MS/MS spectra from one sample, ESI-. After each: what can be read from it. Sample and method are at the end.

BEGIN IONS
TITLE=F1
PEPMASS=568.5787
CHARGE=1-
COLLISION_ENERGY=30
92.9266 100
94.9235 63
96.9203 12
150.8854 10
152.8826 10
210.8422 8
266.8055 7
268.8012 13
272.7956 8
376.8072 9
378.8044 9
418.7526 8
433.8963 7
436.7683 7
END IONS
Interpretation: Reads as inorganic or metal-containing ion. Estimated probability 0.80. Observed at 72 s.

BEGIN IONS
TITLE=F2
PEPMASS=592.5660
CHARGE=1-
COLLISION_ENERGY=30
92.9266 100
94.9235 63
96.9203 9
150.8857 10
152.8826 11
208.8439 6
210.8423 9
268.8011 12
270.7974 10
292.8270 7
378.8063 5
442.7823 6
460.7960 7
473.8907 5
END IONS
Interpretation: Reads as inorganic or metal-containing ion. Estimated probability 0.65. Observed at 72 s.

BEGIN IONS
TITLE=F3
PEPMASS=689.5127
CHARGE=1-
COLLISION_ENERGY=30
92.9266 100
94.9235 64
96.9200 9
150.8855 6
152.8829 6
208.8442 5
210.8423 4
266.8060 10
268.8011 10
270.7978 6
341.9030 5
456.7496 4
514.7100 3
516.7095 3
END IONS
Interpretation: Reads as inorganic or metal-containing ion. Estimated probability 0.65. Observed at 72 s.

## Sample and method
Organism: Homo sapiens
MS platform: Agilent 6545 QTOF
Study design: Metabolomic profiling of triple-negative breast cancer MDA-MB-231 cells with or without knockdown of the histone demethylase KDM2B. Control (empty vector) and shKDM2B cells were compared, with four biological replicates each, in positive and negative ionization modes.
Run details: extract: 80% methanol; strain: MDA-MB-231; material: breast cancer cells; genotype: control (empty vector); chromatography: Reversed phase; Agilent InfityLab Poroshell 120 SB-C18 (100 x 2.1mm, 2.7um)
Data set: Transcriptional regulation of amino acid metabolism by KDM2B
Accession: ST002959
